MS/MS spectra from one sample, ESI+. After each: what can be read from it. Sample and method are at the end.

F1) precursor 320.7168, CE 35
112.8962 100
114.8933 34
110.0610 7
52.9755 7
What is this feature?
Likely inorganic or metal-containing ion. This scan alone may not settle the call. Retention time: 48 s.

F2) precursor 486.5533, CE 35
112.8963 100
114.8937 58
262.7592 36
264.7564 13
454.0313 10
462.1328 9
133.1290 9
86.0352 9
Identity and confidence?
Likely inorganic or metal-containing ion. Retention time: 48 s.

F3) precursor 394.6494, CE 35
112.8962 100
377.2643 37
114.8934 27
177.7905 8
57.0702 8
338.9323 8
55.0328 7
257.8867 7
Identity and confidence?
Likely inorganic or metal-containing ion. This scan alone may not settle the call. Retention time: 48 s.

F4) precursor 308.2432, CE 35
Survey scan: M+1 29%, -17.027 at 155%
57.0337 100 C3H5O+
112.8959 64
59.0494 45 C3H7O+
114.8938 28
100.8542 24
69.0492 23
Identity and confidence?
Best ion formula, uncertain: C15H34NO5+. This ion alone may not settle the call. Retention time: 48 s.

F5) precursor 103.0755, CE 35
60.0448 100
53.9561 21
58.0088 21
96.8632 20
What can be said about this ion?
Composition C5H11O2+; not identified further. May be an in-source fragment. Some main peaks are unassigned, so the spectrum may be mixed. Retention time: 48 s.

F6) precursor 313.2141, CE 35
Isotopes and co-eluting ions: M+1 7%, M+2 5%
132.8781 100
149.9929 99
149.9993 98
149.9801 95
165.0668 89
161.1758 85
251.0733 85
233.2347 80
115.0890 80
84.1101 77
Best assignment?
Composition C16H34KO3+; not identified further. This ion alone may not settle the call. Some main peaks are unassigned, so the spectrum may be mixed. Retention time: 49 s.

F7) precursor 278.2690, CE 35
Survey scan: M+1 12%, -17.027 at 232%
59.0495 100 C3H7O+
103.0759 67 C5H11O2+
57.0702 40 C4H9+
71.0860 36 C5H11+
85.1017 27 C6H13+
121.0865 20 C5H13O3+
219.0575 8
201.0472 5
82.9785 4
78.9482 4
Which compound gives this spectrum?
Tentatively 1-[2-(2-methoxyethoxy)ethoxy]decane, CCCCCCCCCCOCCOCCOC or a related isomer (C15H32O3, [M+NH4]+). Class: Organooxygen compounds. Retention time: 49 s.
Chance of each structure for C15H32O3 [M+NH4]+: 1-[2-(2-methoxyethoxy)ethoxy]decane, CCCCCCCCCCOCCOCCOC, p=0.52; 2-(1-decoxypropan-2-yloxy)ethanol, CCCCCCCCCCOCC(C)OCCO, p=0.04; none of these, p=0.44

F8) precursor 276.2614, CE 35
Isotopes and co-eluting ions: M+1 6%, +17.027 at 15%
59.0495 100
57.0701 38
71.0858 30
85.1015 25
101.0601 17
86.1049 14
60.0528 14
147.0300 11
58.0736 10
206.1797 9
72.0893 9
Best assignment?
Likely formula C16H34O3 ([M+H]+, ion C16H35O3+). What was isolated is the M+1 isotope of that ion. Retention time: 50 s.

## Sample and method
Sample origin: Vibrio cholerae
Acquired on: Thermo Fusion Orbitrap
Method: hilic pos
Material: bacterial cells
Strain: N16961 background
Sample: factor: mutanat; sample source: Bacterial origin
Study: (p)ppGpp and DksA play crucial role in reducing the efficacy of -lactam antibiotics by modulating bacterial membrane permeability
